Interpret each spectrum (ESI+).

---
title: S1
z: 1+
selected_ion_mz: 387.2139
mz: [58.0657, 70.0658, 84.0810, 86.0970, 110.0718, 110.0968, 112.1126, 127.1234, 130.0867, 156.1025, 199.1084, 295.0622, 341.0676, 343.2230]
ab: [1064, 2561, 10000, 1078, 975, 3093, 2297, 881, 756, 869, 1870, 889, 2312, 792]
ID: Small ions: 156.1025 C8H14NO2+, 130.0867 C6H12NO2+, 127.1234 C7H15N2+, 112.1126 C7H14N+, 110.0968 C7H12N+, 86.0970 C5H12N+, 84.0810 C5H10N+, 70.0658 C4H8N+, 58.0657 C3H8N+. Commonly read as 84.0810 (lysine or pipecolate immonium), 70.0658 (proline immonium), though other structures fit. Ranked ion formulas (unconfirmed): C19H27N6O3+, score 0.16. tR 179 s.

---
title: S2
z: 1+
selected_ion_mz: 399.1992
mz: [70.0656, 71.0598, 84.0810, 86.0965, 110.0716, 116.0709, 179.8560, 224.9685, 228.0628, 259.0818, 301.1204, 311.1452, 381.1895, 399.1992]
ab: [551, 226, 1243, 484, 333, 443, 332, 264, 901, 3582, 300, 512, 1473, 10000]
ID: Mass differences fit H2O to 381.1895. Small ions: 116.0709 C5H10NO2+, 110.0716 C5H8N3+, 86.0965 C5H12N+, 84.0810 C5H10N+, 71.0598 C3H7N2+, 70.0656 C4H8N+. Commonly read as 84.0810 (lysine or pipecolate immonium), 70.0656 (proline immonium), though other structures fit. tR 179 s.

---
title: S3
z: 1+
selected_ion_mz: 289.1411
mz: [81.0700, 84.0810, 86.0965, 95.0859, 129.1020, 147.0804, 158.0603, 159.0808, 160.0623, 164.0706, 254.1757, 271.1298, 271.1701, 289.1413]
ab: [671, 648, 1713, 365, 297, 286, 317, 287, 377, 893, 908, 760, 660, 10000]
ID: Mass differences fit H2O to 271.1298. Small ions: 129.1020 C6H13N2O+, 95.0859 C7H11+, 86.0965 C5H12N+, 84.0810 C5H10N+, 81.0700 C6H9+. Commonly read as 86.0965 (leucine or isoleucine immonium), 84.0810 (lysine or pipecolate immonium), though other structures fit. tR 179 s.

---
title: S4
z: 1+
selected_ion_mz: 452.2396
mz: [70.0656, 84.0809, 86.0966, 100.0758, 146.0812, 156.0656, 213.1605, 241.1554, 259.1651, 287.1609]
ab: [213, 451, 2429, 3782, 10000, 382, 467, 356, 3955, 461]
assignment: [null, "C5H10N+", "C5H12N+", "C5H10NO+", "C6H12NO3+", null, "C11H21N2O2+", null, "C12H23N2O4+", "C13H23N2O5+"]
ID: Ion C22H34N3O7+, likely [M+H]+ of C22H33N3O7; structure open. Likely class: Carboxylic acids and derivatives. Confidence 0.90. tR 180 s.

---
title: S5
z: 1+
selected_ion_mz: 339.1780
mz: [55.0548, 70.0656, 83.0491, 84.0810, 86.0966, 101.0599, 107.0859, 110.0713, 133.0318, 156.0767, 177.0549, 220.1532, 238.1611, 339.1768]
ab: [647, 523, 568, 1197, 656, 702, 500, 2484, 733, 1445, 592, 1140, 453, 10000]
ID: Small ions: 156.0767 C6H10N3O2+, 110.0713 C5H8N3+, 107.0859 C8H11+, 101.0599 C5H9O2+, 86.0966 C5H12N+, 84.0810 C5H10N+, 83.0491 C5H7O+, 70.0656 C4H8N+, 55.0548 C4H7+. Commonly read as 110.0713 (histidine immonium), 86.0966 (leucine or isoleucine immonium), 84.0810 (lysine or pipecolate immonium), though other structures fit. tR 181 s.

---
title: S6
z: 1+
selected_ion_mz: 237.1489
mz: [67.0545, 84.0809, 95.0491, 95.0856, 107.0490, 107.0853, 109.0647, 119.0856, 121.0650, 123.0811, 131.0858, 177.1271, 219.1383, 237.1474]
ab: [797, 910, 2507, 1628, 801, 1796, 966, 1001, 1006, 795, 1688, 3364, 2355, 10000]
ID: Mass differences fit H2O to 219.1383, C2H4O2 to 177.1271. Small ions: 131.0858 C10H11+, 123.0811 C8H11O+, 121.0650 C8H9O+, 119.0856 C9H11+, 109.0647 C7H9O+, 107.0853 C8H11+, 107.0490 C7H7O+, 95.0856 C7H11+, 95.0491 C6H7O+, 84.0809 C5H10N+, 67.0545 C5H7+. Commonly read as 84.0809 (lysine or pipecolate immonium), though other structures fit. tR 181 s.

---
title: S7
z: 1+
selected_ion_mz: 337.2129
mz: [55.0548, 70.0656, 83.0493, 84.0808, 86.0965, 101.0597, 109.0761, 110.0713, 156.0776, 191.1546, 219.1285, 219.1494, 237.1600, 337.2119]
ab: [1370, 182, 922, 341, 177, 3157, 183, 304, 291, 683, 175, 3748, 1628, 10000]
assignment: ["C4H7+", "C4H8N+", "C5H7O+", "C5H10N+", "C5H12N+", "C5H9O2+", "C6H9N2+", null, null, "C12H19N2+", null, "C13H19N2O+", "C13H21N2O2+", "C18H29N2O4+ precursor"]
ID: Ion formula probably C18H29N2O4+. This scan alone may not settle the call. Confidence 0.71. tR 181 s.

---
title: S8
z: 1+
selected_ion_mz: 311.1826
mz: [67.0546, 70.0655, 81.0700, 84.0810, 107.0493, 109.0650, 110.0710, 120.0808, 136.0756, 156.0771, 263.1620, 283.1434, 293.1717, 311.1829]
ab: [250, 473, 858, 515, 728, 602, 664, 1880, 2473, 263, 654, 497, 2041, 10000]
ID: Mass differences fit H2O to 293.1717. Ranked ion formulas (unconfirmed): C13H23N6O3+, score 0.89. The first would be C13H22N6O3 as [M+H]+. If C13H23N6O3+: fragments: 293.1717 C13H21N6O2+, 263.1620 C12H19N6O+, 156.0771 C6H10N3O2+, 136.0756 C8H10NO+, 120.0808 C8H10N+, 110.0710 C5H8N3+, 109.0650 C7H9O+, 107.0493 C7H7O+, 84.0810 C5H10N+, 81.0700 C6H9+, 70.0655 C4H8N+, 67.0546 C5H7+. tR 181 s.

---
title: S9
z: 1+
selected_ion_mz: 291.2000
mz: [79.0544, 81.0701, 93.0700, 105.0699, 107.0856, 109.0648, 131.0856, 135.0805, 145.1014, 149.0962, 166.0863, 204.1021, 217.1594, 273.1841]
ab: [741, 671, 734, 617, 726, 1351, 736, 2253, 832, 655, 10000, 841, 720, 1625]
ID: Small ions: 81.0701 C6H9+, 79.0544 C6H7+. tR 181 s.

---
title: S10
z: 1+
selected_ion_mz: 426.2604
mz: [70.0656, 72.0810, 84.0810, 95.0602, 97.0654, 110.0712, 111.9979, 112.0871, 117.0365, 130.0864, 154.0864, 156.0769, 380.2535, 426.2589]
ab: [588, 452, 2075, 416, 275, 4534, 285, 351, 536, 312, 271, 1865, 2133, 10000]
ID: Ranked ion formulas (unconfirmed): C21H36N3O6+, score 0.57. The first would be C21H35N3O6 as [M+H]+. If C21H36N3O6+: main product ions: 380.2535 C20H34N3O4+, 156.0769 C6H10N3O2+, 154.0864 C8H12NO2+, 130.0864 C6H12NO2+, 112.0871 C5H10N3+, 110.0712 C5H8N3+, 97.0654 C6H9O+, 95.0602 C5H7N2+, 84.0810 C5H10N+, 72.0810 C4H10N+, 70.0656 C4H8N+. tR 182 s.

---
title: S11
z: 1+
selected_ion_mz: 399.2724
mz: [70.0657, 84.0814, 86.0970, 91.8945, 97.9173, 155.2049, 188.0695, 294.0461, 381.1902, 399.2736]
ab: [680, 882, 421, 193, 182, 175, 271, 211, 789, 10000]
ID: Small ions: 86.0970 C5H12N+, 84.0814 C5H10N+, 70.0657 C4H8N+. Commonly read as 86.0970 (leucine or isoleucine immonium), 84.0814 (lysine or pipecolate immonium), 70.0657 (proline immonium), though other structures fit. tR 182 s.

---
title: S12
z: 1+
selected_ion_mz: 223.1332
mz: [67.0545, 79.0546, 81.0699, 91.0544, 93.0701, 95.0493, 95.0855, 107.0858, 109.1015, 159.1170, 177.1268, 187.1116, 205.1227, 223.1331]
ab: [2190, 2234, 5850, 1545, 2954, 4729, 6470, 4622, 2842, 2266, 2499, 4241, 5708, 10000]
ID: Mass differences fit H2O to 205.1227, 2 H2O to 187.1116, CH2O2 to 177.1268, CH2O2 + H2O to 159.1170. Small ions: 159.1170 C12H15+, 109.1015 C8H13+, 107.0858 C8H11+, 95.0855 C7H11+, 95.0493 C6H7O+, 93.0701 C7H9+, 91.0544 C7H7+, 81.0699 C6H9+, 79.0546 C6H7+, 67.0545 C5H7+. Commonly read as 91.0544 (benzyl or tropylium), though other structures fit. tR 182 s.

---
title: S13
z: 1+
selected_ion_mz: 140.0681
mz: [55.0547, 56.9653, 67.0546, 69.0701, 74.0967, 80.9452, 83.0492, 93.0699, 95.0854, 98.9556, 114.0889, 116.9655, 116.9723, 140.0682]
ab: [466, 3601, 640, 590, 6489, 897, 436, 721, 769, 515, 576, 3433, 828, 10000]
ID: Ion formula probably C5H11NNaO2+. The call may need more than this one scan. tR 183 s.

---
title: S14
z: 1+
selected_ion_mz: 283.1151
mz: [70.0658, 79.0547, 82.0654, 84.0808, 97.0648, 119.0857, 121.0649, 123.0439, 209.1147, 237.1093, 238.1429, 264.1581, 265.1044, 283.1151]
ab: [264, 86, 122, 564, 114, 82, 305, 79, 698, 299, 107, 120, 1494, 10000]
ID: Mass differences fit H2O to 265.1044, CH2O2 to 237.1093, C2H2O3 to 209.1147. Small ions: 121.0649 C8H9O+, 119.0857 C9H11+, 97.0648 C6H9O+, 84.0808 C5H10N+, 82.0654 C5H8N+, 79.0547 C6H7+, 70.0658 C4H8N+. Commonly read as 84.0808 (lysine or pipecolate immonium), 70.0658 (proline immonium), though other structures fit. tR 183 s.

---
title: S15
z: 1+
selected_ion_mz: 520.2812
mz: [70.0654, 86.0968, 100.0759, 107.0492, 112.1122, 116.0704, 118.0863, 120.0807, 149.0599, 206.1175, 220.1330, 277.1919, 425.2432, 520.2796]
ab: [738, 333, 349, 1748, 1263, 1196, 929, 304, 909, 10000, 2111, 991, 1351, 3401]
assignment: ["C4H8N+", null, null, "C7H7O+", "C7H14N+", "C5H10NO2+", "C5H12NO2+", null, "C9H9O2+", "C12H16NO2+", "C13H18NO2+", "C16H25N2O2+", "C25H33N2O4+", "C30H38N3O5+ precursor"]
ID: Ion formula probably C30H38N3O5+. This scan alone may not settle the call. Confidence 0.83. tR 183 s.

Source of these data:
Source: Mus musculus
Acquired on: Q Exactive
Method: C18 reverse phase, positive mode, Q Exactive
Latitude and longitude as deposited: 42.06 N, 87.67 W
Material: stool
Strain: C57BL/6N
Sleep: sleep deprivation
Time: pre sleep deprivation
Treatment: MV
Extract: methanol-water (1:1)
Dataset: ONR Primary - Stool
